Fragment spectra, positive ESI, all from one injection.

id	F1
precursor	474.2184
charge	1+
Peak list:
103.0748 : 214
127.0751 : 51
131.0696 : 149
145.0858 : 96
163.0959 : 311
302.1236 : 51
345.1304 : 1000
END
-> Ion C18H36NO13+, likely [M+NH4]+ of C18H32O13; structure open. Much of the strong signal is not assigned to this ion. Retention 136 s.

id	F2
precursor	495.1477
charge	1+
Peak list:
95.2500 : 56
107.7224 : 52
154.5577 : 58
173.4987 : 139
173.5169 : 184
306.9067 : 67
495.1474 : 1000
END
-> Ion formula probably C22H24N4NaO8+. Another ion of the same compound would help confirm this. Retention 121 s.

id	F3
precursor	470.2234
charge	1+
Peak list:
85.0279 : 134 <C4H5O2+>
93.8662 : 37
97.0279 : 63 <C5H5O2+>
109.0280 : 42 <C6H5O2+>
113.0591 : 98 <C6H9O2+>
127.0381 : 62 <C6H7O3+>
131.0698 : 1000 <C6H11O3+>
145.0489 : 133 <C6H9O4+>
END
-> Ion C19H36NO12+, likely [M+NH4]+ of C19H32O12; structure open. Retention 116 s.

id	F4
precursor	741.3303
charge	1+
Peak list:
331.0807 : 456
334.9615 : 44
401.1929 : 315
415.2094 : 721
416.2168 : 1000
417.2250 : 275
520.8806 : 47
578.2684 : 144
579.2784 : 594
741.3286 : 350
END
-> Candidate ion formulas, none certain: C34H54NaO16+ 0.45. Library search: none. Retention 594 s.

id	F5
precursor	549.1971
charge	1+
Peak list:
131.0488 : 78 <C9H7O+>
151.0385 : 67 <C8H7O3+>
163.0750 : 106 <C10H11O2+>
191.0697 : 1000 <C11H11O3+>
277.2642 : 56
301.0721 : 140
407.7443 : 72
END
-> Ion formula probably C27H33O12+. Retention 545 s.
Possible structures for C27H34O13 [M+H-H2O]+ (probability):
  COc1ccc(C=CC(=O)OC2C(OC3OC=C(C(=O)O)C4CC(O)C(C)C34)OC(CO)C(O)C2O)cc1OC, p=12%
  other, p=88%

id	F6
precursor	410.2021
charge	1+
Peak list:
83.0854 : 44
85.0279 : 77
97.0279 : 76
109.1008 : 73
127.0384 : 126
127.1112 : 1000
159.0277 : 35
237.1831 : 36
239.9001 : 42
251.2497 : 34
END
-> Candidate ion formulas, none certain: C17H32NO10+ 0.86. Top candidate: [M+NH4]+ of C17H28O10. Under C17H32NO10+: fragment formulas: 127.1112 C8H15O+, 127.0384 C6H7O3+, 109.1008 C8H13+, 97.0279 C5H5O2+, 85.0279 C4H5O2+, 83.0854 C6H11+. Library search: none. Retention 580 s.

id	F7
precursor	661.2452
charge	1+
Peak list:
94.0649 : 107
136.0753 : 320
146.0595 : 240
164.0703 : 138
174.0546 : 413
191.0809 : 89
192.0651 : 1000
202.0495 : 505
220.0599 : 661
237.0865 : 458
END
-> Fragments with one fitting formula: 136.0753 C8H10NO+, 94.0649 C6H8N+. Commonly read as 136.0753 (tyrosine immonium), though other structures fit. Candidate ion formulas, none certain: C28H41N2O16+ 0.40. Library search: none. Retention 220 s.

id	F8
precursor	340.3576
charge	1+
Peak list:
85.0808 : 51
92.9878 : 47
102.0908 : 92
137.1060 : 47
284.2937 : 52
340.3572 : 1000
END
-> Ion formula probably C22H46NO+. Retention 913 s.

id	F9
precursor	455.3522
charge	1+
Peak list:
145.0282 : 118 <C9H5O2+>
175.1472 : 89 <C13H19+>
177.0541 : 1000 <C10H9O3+>
189.1631 : 86 <C14H21+>
203.1803 : 80
207.1339 : 77
261.1270 : 104
283.7666 : 72
369.1888 : 77
411.1956 : 123
END
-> Ion C30H47O3+, likely [M+H]+ of C30H46O3; structure open. Retention 625 s.

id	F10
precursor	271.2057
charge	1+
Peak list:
131.0852 : 312 <C10H11+>
171.1167 : 800 <C13H15+>
197.1323 : 473 <C15H17+>
201.1270 : 374 <C14H17O+>
227.1794 : 1000 <C17H23+>
END
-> Ion C19H27O+, likely [M+H]+ of C19H26O; structure open. Retention 752 s.

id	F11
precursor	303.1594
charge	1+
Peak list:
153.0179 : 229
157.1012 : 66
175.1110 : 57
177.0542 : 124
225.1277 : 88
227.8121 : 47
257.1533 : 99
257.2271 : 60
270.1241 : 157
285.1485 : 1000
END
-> Ion formula C18H23O4+; adduct and structure open. Retention 656 s.

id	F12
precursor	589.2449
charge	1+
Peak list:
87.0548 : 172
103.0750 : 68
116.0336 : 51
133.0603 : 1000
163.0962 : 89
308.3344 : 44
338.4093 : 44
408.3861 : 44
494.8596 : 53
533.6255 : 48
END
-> Fragments with one fitting formula: 163.0962 C7H15O4+, 116.0336 C4H6NO3+, 103.0750 C5H11O2+, 87.0548 C3H7N2O+. Candidate ion formulas, none certain: C22H41N2O16+ 0.33. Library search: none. Retention 132 s.

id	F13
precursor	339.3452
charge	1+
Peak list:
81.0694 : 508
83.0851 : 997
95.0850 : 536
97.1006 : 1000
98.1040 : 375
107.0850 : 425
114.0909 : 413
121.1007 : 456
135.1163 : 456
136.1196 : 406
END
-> Tentatively the lipid FA 22:1 amide (C22H43NO, [M+H]+). The selected precursor is its M+1 isotope peak. Retention 966 s.

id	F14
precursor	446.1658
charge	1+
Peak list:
131.0480 : 49 <C9H7O+>
132.0518 : 44
201.1222 : 42
285.0754 : 1000 <C16H13O5+>
332.0591 : 53 <C12H14NO10+>
END
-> Ion formula probably C19H28NO11+. Retention 491 s.

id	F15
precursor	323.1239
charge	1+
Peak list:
87.0551 : 47 <C3H7N2O+>
131.0488 : 142 <C9H7O+>
148.0516 : 57
173.0593 : 48 <C11H9O2+>
176.0465 : 129 <C10H8O3+•>
191.0701 : 1000 <C11H11O3+>
218.0808 : 99 <C12H12NO3+>
END
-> Ion C15H19N2O6+, likely [M+H]+ of C15H18N2O6; structure open. Likely class: Carboxylic acids and derivatives. Retention 113 s.

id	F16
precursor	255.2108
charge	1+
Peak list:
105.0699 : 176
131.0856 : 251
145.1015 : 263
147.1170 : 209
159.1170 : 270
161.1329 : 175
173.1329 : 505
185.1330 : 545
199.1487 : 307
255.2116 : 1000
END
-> Fragments with one fitting formula: 105.0699 C8H9+. No formula scored well. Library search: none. Retention 650 s.

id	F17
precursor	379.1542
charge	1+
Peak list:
137.0592 : 1000 <C8H9O2+>
147.0270 : 137
169.0490 : 213 <C8H9O4+>
195.0800 : 151 <C14H11O+>
225.0905 : 301 <C15H13O2+>
227.1077 : 324
248.1909 : 160
346.1090 : 176
END
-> Ion formula probably C23H23O5+. Retention 570 s.
Possible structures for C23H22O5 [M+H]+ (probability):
  COc1cccc(C2(c3cccc(OC)c3)C3C(=O)C4(C)OC4C(=O)C32C)c1, p=13%
  other, p=87%

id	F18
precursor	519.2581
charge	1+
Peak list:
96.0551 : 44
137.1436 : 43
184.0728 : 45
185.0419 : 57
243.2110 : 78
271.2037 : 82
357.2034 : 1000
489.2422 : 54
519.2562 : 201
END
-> Ion formula probably C28H39O9+. A better scan would help confirm this. Retention 685 s.

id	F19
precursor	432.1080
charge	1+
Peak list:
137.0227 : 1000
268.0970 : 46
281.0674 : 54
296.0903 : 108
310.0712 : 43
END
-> Candidate ion formulas, none certain: C16H22N3O9S+ 0.09. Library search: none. Retention 696 s.

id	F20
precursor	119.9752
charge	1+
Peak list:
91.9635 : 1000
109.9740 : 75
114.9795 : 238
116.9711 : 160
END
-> Likely inorganic or metal-containing ion. Retention 1038 s.

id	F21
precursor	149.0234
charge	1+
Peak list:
93.0331 : 109 <C6H5O+>
93.0696 : 45
95.0487 : 89
106.9275 : 42
111.0435 : 525
121.0278 : 1000 <C7H5O2+>
121.0390 : 518
126.0329 : 48
149.0231 : 153 <C8H5O3+ precursor>
END
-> Ion formula C8H5O3+; adduct and structure open. A better scan would help confirm this. Retention 898 s.

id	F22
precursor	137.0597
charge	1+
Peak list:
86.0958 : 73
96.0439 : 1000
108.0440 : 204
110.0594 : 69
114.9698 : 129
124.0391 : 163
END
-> Ion C8H9O2+, likely [M+H]+ of C8H8O2; structure open. Much of the strong signal is not assigned to this ion. Retention 450 s.

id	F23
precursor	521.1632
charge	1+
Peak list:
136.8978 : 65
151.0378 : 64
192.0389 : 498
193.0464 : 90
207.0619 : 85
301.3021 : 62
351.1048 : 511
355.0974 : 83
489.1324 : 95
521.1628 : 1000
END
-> Ion C23H30NaO12+, likely [M+Na]+ of C23H30O12; structure open. Retention 587 s.

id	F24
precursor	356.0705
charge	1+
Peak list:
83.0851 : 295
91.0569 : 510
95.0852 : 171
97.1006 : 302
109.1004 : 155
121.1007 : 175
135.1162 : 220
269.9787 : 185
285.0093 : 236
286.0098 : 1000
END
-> Ion formula probably C25H10NO2+. May be an in-source fragment. Much of the strong signal is not assigned to this ion. Retention 978 s.

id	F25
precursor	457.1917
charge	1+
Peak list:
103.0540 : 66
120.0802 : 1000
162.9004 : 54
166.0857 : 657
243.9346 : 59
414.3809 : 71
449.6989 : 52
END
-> Fragments with one fitting formula: 166.0857 C9H12NO2+, 120.0802 C8H10N+, 103.0540 C8H7+. Commonly read as 120.0802 (phenylalanine immonium), though other structures fit. Candidate ion formulas, none certain: C31H25N2O2+ 0.10. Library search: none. Retention 127 s.

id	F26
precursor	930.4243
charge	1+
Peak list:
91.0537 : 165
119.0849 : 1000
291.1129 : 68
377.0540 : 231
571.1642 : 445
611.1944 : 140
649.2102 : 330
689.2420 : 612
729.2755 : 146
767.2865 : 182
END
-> Fragments with one fitting formula: 119.0849 C9H11+, 91.0537 C7H7+. Commonly read as 91.0537 (benzyl or tropylium), though other structures fit. No formula scored well. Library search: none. Retention 946 s.

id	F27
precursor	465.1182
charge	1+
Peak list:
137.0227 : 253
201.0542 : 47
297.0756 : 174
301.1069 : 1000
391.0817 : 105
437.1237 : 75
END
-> Candidate ion formulas, none certain: C20H26NaO9S+ 0.12. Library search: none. Retention 704 s.

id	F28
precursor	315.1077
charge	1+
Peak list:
90.7939 : 54
107.0486 : 1000 <C7H7O+>
135.0441 : 120 <C8H7O2+>
141.3911 : 64
153.0538 : 141 <C8H9O3+>
173.5050 : 322
254.6410 : 72
END
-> Ion C14H19O8+, likely [M+H]+ of C14H18O8; structure open. Retention 622 s.

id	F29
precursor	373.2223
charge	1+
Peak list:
109.1006 : 427 <C8H13+>
119.0849 : 194 <C9H11+>
133.1006 : 163 <C10H13+>
135.1163 : 606 <C10H15+>
137.0591 : 270 <C8H9O2+>
175.1477 : 341 <C13H19+>
193.1582 : 379 <C13H21O+>
201.0542 : 1000 <C12H9O3+>
265.0858 : 236
293.0802 : 183
END
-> Ion C19H33O7+, likely [M+H]+ of C19H32O7; structure open. Likely class: Fatty Acyls. Retention 586 s.

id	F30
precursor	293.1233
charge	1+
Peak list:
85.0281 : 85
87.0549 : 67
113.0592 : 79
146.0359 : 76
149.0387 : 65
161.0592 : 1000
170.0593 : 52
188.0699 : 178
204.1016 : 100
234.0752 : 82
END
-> Fragments with one fitting formula: 113.0592 C6H9O2+, 87.0549 C3H7N2O+, 85.0281 C4H5O2+. No formula scored well. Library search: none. Retention 113 s.

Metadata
Organism: Sorghum bicolor
MS platform: Orbitrap Fusion
Material: root
Strain: accession PI29
Method: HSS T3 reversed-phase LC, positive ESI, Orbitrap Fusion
Project: Sorghum Root Metabolomics
